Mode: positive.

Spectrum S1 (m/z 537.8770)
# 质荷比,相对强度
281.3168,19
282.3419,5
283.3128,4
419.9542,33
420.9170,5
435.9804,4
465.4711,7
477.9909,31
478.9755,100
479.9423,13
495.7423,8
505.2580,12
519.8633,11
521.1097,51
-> Reads as inorganic or metal-containing ion. A better scan would help confirm this. Confidence 0.78. It comes off at 88.7 min.

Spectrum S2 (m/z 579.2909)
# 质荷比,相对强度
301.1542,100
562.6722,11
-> No annotation. It comes off at 89.6 min.

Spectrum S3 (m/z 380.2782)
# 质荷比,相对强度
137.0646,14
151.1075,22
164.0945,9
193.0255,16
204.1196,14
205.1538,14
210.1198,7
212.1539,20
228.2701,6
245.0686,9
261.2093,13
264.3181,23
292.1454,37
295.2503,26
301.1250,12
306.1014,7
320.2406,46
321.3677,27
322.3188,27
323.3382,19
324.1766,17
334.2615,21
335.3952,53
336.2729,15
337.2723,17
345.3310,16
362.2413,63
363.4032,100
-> Fragments with one fitting formula: 151.1075 C5H15N2O3+. It comes off at 89.6 min.

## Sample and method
Source: Homo sapiens
MS platform: LTQ Orbitrap Velos
Study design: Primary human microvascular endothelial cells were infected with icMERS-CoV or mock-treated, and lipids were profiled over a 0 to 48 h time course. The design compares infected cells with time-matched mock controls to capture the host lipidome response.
Preparation in this study: MPLEx chloroform/methanol extraction, lipid (organic) phase analysed by LC-MS/MS on LTQ Orbitrap Velos, HSS T3 column, positive mode.
Method: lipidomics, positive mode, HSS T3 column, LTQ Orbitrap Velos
Time: 12 h
Treatment: mock infection
Material: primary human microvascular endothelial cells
Extract: MPLEx chloroform phase (lipids)
Study: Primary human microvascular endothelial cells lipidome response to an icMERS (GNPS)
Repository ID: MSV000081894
